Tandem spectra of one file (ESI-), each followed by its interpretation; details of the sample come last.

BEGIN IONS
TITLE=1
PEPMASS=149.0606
74.991 80
78.959 223
93.035 66 C6H5O- loss of C3H4O
105.071 134 C8H9- loss of CO2
106.042 82 C7H6O-•
107.050 95 C7H7O- loss of C2H2O
121.029 256 C7H5O2- loss of C2H4
121.066 165 C8H9O- loss of CO
149.061 999 C9H9O2- (precursor)
END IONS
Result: Ion formula C9H9O2-; adduct and structure open. A better scan would help confirm this. Confidence 0.95. Observed at 1.8 min. Collision energy 40.

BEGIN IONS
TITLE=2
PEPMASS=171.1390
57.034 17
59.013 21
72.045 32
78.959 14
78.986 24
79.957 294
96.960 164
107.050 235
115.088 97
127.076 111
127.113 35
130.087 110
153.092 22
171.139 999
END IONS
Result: C10H19O2-; most likely C10H20O2 as [M-H]-. No structure assigned. The spectrum may be mixed. Observed at 1.8 min. Collision energy 40.

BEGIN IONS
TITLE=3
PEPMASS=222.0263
78.959 43
92.984 999 C2H5S2-
93.034 19
99.009 17
138.028 18
222.025 45 C7H12NO3S2- (precursor)
END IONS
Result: Best ion formula, uncertain: C7H12NO3S2-. Confidence 0.64. Observed at 1.8 min. Collision energy 40.
Chance of each structure for C7H13NO3S2 [M-H]-: Bucillamine, CC(C)(S)C(=O)NC(CS)C(=O)O: 0.32; other: 0.68

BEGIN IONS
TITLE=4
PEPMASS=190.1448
57.034 779 C3H5O-
78.959 153
84.045 130 C4H6NO-
96.082 989 C6H10N- loss of C3H10O3
98.061 70 C5H8NO- loss of C4H12O2
114.092 283 C6H12NO- loss of C3H8O2
126.092 88 C7H12NO- loss of C2H8O2
128.108 143 C7H14NO- loss of C2H6O2
142.051 247
148.044 315
154.124 269 C9H16NO- loss of 2 H2O
170.119 56
172.134 999 C9H18NO2- loss of H2O
190.145 683 C9H20NO3- (precursor)
END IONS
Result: Likely Triisopropanolamine, CC(O)CN(CC(C)O)CC(C)O (C9H21NO3, [M-H]-). Class: Organonitrogen compounds. Confidence 0.80. Observed at 1.8 min. Collision energy 40.
Chance of each structure for C9H21NO3 [M-H]-: Triisopropanolamine, CC(O)CN(CC(C)O)CC(C)O: 0.80; other: 0.20

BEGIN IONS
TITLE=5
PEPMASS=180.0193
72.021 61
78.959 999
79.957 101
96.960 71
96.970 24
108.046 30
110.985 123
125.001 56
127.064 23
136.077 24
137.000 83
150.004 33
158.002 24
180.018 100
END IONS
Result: Likely inorganic or metal-containing ion. Confidence 0.80. Observed at 1.8 min. Collision energy 40.

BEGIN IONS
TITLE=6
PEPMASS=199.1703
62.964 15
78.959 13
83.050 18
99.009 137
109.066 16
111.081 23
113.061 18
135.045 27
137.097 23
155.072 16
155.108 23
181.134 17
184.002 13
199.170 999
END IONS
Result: C12H23O2-; most likely C12H24O2 as [M-H]-. No structure assigned. Observed at 1.8 min. Collision energy 40.

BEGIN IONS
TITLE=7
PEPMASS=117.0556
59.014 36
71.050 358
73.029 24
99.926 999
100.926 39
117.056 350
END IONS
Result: Ion formula C5H9O3-; adduct and structure open. The spectrum may be mixed. Observed at 1.8 min. Collision energy 40.

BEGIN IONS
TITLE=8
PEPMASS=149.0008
62.964 14
78.959 859 O3P- loss of C4H6O
96.969 40 H2O4P- loss of C4H4
149.001 999 C4H6O4P- (precursor)
END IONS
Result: Best ion formula, uncertain: C4H6O4P-. Confidence 0.52. Observed at 1.8 min. Collision energy 40.
Chance of each structure for C4H7O4P [M-H]-: cyclobuten-1-yl dihydrogen phosphate, O=P(O)(O)OC1=CCC1: 0.21; buta-1,3-dien-2-yl dihydrogen phosphate, C=CC(=C)OP(=O)(O)O: 0.11; O=P1(O)OCC=CCO1: 0.04; but-2-ynyl dihydrogen phosphate, CC#CCOP(=O)(O)O (in silico): 0.03; other: 0.61

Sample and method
Mass spectrometer: Thermo Q Exactive HF-X Orbitrap
Preparation in this study: Tissue (10 mg) extracted in 80% methanol with heavy-labelled internal standards; HILIC ZIC-pHILIC pH 9; Q Exactive HF-X, positive/negative polarity switching, full MS; pooled QC injected regularly.
Method: data-dependent MS/MS, negative mode
Run type: pooled QC
Sample metadata: chromatography: HILIC; SeQuant ZIC- pHILIC (150 x 2.1mm,5um); material: Brain
Project: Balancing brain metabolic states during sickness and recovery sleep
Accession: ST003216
